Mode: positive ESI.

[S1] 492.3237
57.0705  8 C4H9+
73.0287  2
251.0464  40 C12H12O4P+
252.0498  3
307.1087  52 C16H20O4P+
308.1118  5
363.1721  100 C20H28O4P+
364.1759  10
419.2345  39 C24H36O4P+ (C4H11N lost)
420.2372  5
475.2961  14 C28H44O4P+ (NH3 lost)
[M+NH4]+ of C28H43O4P; best candidate, uncertain: bis(2,4-ditert-butylphenyl) hydrogen phosphate, CC(C)(C)c1ccc(OP(=O)(O)Oc2ccc(C(C)(C)C)cc2C(C)(C)C)c(C(C)(C)C)c1. Class: Organic phosphoric acids and derivatives. Estimated probability 0.64. Elutes at 5.5 min.
Chance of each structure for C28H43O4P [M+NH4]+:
  bis(2,4-ditert-butylphenyl) hydrogen phosphate, CC(C)(C)c1ccc(OP(=O)(O)Oc2ccc(C(C)(C)C)cc2C(C)(C)C)c(C(C)(C)C)c1 64%
  bis(2,6-ditert-butylphenyl) hydrogen phosphate, CC(C)(C)c1cccc(C(C)(C)C)c1OP(=O)(O)Oc1c(C(C)(C)C)cccc1C(C)(C)C 4%
  bis(3,5-ditert-butylphenyl) hydrogen phosphate, CC(C)(C)c1cc(OP(=O)(O)Oc2cc(C(C)(C)C)cc(C(C)(C)C)c2)cc(C(C)(C)C)c1 3%
  other 29%

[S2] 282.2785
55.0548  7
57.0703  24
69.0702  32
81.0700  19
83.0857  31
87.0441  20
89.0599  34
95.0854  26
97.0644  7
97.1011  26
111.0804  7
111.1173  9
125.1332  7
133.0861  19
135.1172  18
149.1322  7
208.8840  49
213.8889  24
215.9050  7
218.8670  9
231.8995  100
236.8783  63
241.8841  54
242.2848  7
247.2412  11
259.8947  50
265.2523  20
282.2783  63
The ion is C18H36NO+. Some main peaks are unassigned, so the spectrum may be mixed. Elutes at 5.4 min.

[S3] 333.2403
57.0704  3 C4H9+
58.0655  8
69.0703  2 C5H9+
71.0857  2 C5H11+
79.0542  2 C6H7+
81.0699  3 C6H9+
85.1012  7 C6H13+
91.0544  17 C7H7+
99.0806  2 C6H11O+
105.0696  2 C8H9+
111.9160  2
113.0961  2 C7H13O+
143.0864  2 C11H11+
145.1014  2 C11H13+
149.0963  2 C10H13O+
162.9061  2
169.1011  2 C13H13+
185.1329  2 C14H17+
200.9978  2
240.2682  6
241.2722  3
259.1726  2
333.2406  100 precursor
Best ion formula, uncertain: C21H33O3+. A better scan would help confirm this. Estimated probability 0.87. Elutes at 5.4 min.

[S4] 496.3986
57.0703  30 C4H9+
69.0703  12 C5H9+
71.0857  26 C5H11+
81.0701  10 C6H9+
83.0857  13 C6H11+
85.1012  14 C6H13+
89.0598  100
95.0853  8 C7H11+
97.1011  10 C7H13+
109.1015  4 C8H13+
111.1167  5 C8H15+
123.1168  5 C9H15+
133.0860  45
137.0597  5 C8H9O2+
139.0758  16 C8H11O2+
151.0752  4 C9H11O2+
165.0550  4 C9H9O3+
167.0704  12 C9H11O3+
177.0911  43 C11H13O2+
177.1120  15
193.0854  5 C11H13O3+
205.1228  8 C13H17O2+
237.1119  5 C13H17O4+
283.1748  16
397.3477  5 C28H45O+ (CH9NO4 lost)
425.3423  4 C29H45O2+ (H9NO3 lost)
443.3525  20 C29H47O3+ (2 H2O + NH3 lost)
461.3629  10 C29H49O4+ (H2O + NH3 lost)
Best ion formula, uncertain: C29H54NO5+. A better scan would help confirm this. Estimated probability 0.77. Elutes at 5.4 min.

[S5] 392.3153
57.0705  11 C4H9+
71.0857  19 C5H11+
81.0704  4
95.0858  3
99.0806  3
100.1121  22 C6H14N+
109.1012  2
149.0234  100 C8H5O3+
150.0269  22
151.1117  13 C10H15O+
153.1282  2
167.0345  10
168.0374  2
177.1283  3
337.9887  2
392.3159  53 precursor
Best ion formula, uncertain: C24H42NO3+. A better scan would help confirm this. Estimated probability 0.72. Elutes at 5.2 min.

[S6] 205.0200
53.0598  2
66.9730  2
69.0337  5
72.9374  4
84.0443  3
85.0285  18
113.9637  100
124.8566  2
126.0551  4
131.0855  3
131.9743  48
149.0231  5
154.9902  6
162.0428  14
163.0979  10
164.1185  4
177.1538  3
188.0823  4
Reads as inorganic or metal-containing ion. Estimated probability 0.80. Elutes at 5.3 min.

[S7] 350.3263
57.0703  19 C4H9+
71.0858  15 C5H11+
73.0287  94 C3H5O2+
85.1014  12 C6H13+
89.0597  95
93.0699  2
95.0855  2
107.0703  6 C4H11O3+
133.0861  19
151.0965  100 C6H15O4+
152.1005  3
179.0914  12
223.9886  2
264.9272  2
Tentatively 2-[2-(2-tridecoxyethoxy)ethoxy]ethanol, CCCCCCCCCCCCCOCCOCCOCCO or a related isomer (C19H40O4, [M+NH4]+). Class: Organooxygen compounds. Estimated probability 0.64. Elutes at 5.2 min.
Chance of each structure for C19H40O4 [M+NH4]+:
  2-[2-(2-tridecoxyethoxy)ethoxy]ethanol, CCCCCCCCCCCCCOCCOCCOCCO 64%
  2-[2-[2-(11-methyldodecoxy)ethoxy]ethoxy]ethanol, CC(C)CCCCCCCCCCOCCOCCOCCO 3%
  other 33%

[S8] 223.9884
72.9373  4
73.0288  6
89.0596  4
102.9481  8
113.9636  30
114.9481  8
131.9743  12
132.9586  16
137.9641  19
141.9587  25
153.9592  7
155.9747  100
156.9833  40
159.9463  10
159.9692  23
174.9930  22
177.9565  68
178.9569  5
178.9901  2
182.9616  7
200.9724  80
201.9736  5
Reads as inorganic or metal-containing ion. Estimated probability 0.80. Elutes at 5.2 min.

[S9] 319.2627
67.0546  51 C5H7+
69.0703  20 C5H9+
79.0544  31 C6H7+
81.0701  58 C6H9+
85.1013  29 C6H13+
91.0541  26 C7H7+
93.0698  66 C7H9+
95.0856  50 C7H11+
105.0699  23 C8H9+
107.0855  54 C8H11+
109.1012  24 C8H13+
113.0961  28 C7H13O+
119.0855  33 C9H11+
121.1012  92 C9H13+
131.0856  38 C10H11+
133.1012  34 C10H13+
135.1168  42 C10H15+
141.1275  23 C9H17O+
145.1016  26 C11H13+
163.1477  30 C12H19+
171.1169  36 C13H15+
185.1328  21
189.1281  32 C13H17O+
191.1068  21 C12H15O2+
245.2263  23 C18H29+ (C3H6O2 lost)
287.2365  41 C20H31O+ (CH4O lost)
301.2155  25
319.2630  100 precursor
Tentatively the lipid FA 20:3;O methyl ester (C21H36O3, [M+H-H2O]+). Estimated probability 0.72. Elutes at 5.2 min.

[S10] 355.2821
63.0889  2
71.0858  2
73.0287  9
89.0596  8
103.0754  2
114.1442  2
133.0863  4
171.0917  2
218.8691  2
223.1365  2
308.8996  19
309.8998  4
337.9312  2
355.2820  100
Best ion formula, uncertain: C21H39O4+. A better scan would help confirm this. Elutes at 5.2 min.

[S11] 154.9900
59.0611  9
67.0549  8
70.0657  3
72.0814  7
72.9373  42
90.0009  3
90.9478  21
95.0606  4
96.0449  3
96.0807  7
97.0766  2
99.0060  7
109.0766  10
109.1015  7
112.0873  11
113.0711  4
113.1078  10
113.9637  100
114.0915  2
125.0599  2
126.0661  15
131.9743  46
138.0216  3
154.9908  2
Reads as inorganic or metal-containing ion. Estimated probability 0.80. Elutes at 5.3 min.

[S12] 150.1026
67.9351  2
68.0497  7 C4H6N+ (C4H6N2 lost)
77.9990  3
83.0605  3 C4H7N2+ (C4H5N lost)
86.0063  3
87.0041  55
89.0595  14
93.0697  2
96.0091  9
108.0555  2 C5H6N3+ (C3H6 lost)
108.0804  2
109.0761  36 C6H9N2+ (C2H3N lost)
110.0598  10
110.0840  20
113.9640  13
122.0715  2
123.0912  8 C7H11N2+ (HCN lost)
126.9721  2
128.0193  2
131.9737  4
132.0651  2
133.0759  26 C8H9N2+ (NH3 lost)
134.0710  8 C7H8N3+ (CH4 lost)
144.9823  3
150.1023  100 precursor
The ion is C8H12N3+. A better scan would help confirm this. Estimated probability 0.96. Elutes at 5.3 min.

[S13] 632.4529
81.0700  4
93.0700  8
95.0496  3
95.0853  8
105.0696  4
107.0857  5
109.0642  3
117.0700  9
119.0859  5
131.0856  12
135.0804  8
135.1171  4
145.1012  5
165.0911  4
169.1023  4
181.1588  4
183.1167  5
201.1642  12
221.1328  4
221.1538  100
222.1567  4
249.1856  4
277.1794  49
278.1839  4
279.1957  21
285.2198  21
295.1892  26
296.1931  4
Formula candidates: C37H62NO7+ 0.51. If C37H62NO7+: fragment formulas: 295.1892 C17H27O4+, 285.2198 C20H29O+, 279.1957 C17H27O3+, 277.1794 C17H25O3+, 221.1538 C14H21O2+, 221.1328 C17H17+, 201.1642 C15H21+, 183.1167 C14H15+, 169.1023 C13H13+, 165.0911 C10H13O2+, 145.1012 C11H13+, 135.0804 C9H11O+, 131.0856 C10H11+, 119.0859 C9H11+, 117.0700 C9H9+, 107.0857 C8H11+, 105.0696 C8H9+, 95.0853 C7H11+, 93.0700 C7H9+, 81.0700 C6H9+. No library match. Elutes at 5.3 min.

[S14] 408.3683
57.0704  21 C4H9+
69.0702  2
71.0858  27 C5H11+
73.0286  2
73.0649  3
85.1013  15 C6H13+
89.0598  100
97.1011  2
107.0701  7 C4H11O3+
133.0860  39
151.0965  6 C6H15O4+
177.1121  11
195.1229  43 C8H19O5+
391.3412  17 C22H47O5+ (NH3 lost)
Tentatively 2-[2-[2-(2-tetradecoxyethoxy)ethoxy]ethoxy]ethanol, CCCCCCCCCCCCCCOCCOCCOCCOCCO or a related isomer (C22H46O5, [M+NH4]+). Class: Organooxygen compounds. Estimated probability 0.69. Elutes at 5.5 min.
Chance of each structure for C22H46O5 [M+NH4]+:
  2-[2-[2-(2-tetradecoxyethoxy)ethoxy]ethoxy]ethanol, CCCCCCCCCCCCCCOCCOCCOCCOCCO 69%
  other 31%

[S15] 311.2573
55.0183  11 C3H3O+
57.0703  56 C4H9+
67.0546  37 C5H7+
69.0702  32 C5H9+
71.0858  51 C5H11+
73.0287  13 C3H5O2+
79.0545  11 C6H7+
81.0699  56 C6H9+
83.0856  20 C6H11+
89.0597  12
93.0700  22 C7H9+
95.0855  44 C7H11+
107.0854  22 C8H11+
109.1012  23 C8H13+
121.1012  31 C9H13+
123.1169  20 C9H15+
133.0860  11
135.1169  25 C10H15+
141.1273  69 C9H17O+
153.1274  38 C10H17O+
169.1587  16 C11H21O+
183.1381  100 C11H19O2+
184.8888  14
243.2110  13 C18H27+ (CH8O3 lost)
251.2372  23 C17H31O+ (C2H4O2 lost)
261.2205  12 C18H29O+ (CH6O2 lost)
270.3150  10
279.2317  62 C18H31O2+ (CH4O lost)
C19H35O3+; most likely C19H34O3 as [M+H]+. No structure assigned. Estimated probability 0.78. Elutes at 5.4 min.

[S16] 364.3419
57.0703  12 C4H9+
71.0858  7 C5H11+
73.0287  39 C3H5O2+
73.0651  3
85.1013  5 C6H13+
89.0597  89
107.0702  6 C4H11O3+
133.0863  13
149.0962  9
151.0965  100 C6H15O4+
152.1002  2
163.1118  2
179.0911  3
333.2415  21
Likely 2-[2-(2-tetradecoxyethoxy)ethoxy]ethanol, CCCCCCCCCCCCCCOCCOCCOCCO or a close isomer (C20H42O4, [M+NH4]+). Class: Organooxygen compounds. Estimated probability 0.70. Elutes at 5.4 min.
Chance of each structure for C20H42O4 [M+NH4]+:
  2-[2-(2-tetradecoxyethoxy)ethoxy]ethanol, CCCCCCCCCCCCCCOCCOCCOCCO 70%
  other 30%

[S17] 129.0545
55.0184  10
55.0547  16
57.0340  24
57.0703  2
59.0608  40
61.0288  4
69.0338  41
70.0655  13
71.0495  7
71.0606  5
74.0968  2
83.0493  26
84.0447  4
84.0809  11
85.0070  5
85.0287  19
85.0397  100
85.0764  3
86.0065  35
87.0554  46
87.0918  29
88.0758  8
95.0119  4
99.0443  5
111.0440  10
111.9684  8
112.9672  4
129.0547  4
Neutral losses: H2O to 111.0440, CH2O2 to 83.0493, C2H4O2 to 69.0338, C2H2O3 to 55.0547. Low-mass fragments fit 87.0554 C3H7N2O+, 85.0397 C3H5N2O+, 85.0287 C4H5O2+, 59.0608 C2H7N2+, 57.0340 C3H5O+, 55.0547 C4H7+, 55.0184 C3H3O+. No formula scored well. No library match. Elutes at 5.5 min.

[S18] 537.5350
281.2947  32 C18H37N2+
282.2783  100 C18H36NO+
283.2820  10
299.3050  24 C18H39N2O+
300.3080  2
537.5359  6 precursor
Tentatively N-[2-(hexadecanoylamino)ethyl]hexadecanamide, CCCCCCCCCCCCCCCC(=O)NCCNC(=O)CCCCCCCCCCCCCCC or a related isomer (C34H68N2O2, [M+H]+). Class: Fatty Acyls. Estimated probability 0.68. Elutes at 5.4 min.
Chance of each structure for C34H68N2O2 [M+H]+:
  N-[2-(hexadecanoylamino)ethyl]hexadecanamide, CCCCCCCCCCCCCCCC(=O)NCCNC(=O)CCCCCCCCCCCCCCC 68%
  other 32%

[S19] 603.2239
55.0103  7
63.0597  6
64.9475  6
132.9956  7
149.0958  7 C10H13O+
234.0690  7 C16H10O2+•
483.2180  8
498.2027  59 C29H28N3O5+
499.2115  51
500.2173  11
527.2066  68 C33H27N4O3+ (C2H4O3 lost)
595.0491  8
603.2254  100 precursor
Best ion formula, uncertain: C35H31N4O6+. Estimated probability 0.57. Elutes at 5.4 min.
Chance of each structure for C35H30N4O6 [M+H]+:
  C=CC1=C(C)C2=NC1=CC1=C(C)C3=C(O)C(O)(C(=O)OC)C(=C4N=C(C=c5[nH]c(c(C=C)c5C)=C2)C(C)=C4C=CC(=O)O)C3=N1 46%
  other 54%

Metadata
Source given for the study: environmental samples
MS platform: Q Exactive
Study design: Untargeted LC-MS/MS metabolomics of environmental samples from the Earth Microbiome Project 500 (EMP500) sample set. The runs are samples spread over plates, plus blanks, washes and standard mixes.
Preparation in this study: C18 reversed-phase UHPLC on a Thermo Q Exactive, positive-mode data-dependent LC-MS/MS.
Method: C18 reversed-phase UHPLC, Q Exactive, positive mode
Title: EMP 500 Metabolomics
Accession: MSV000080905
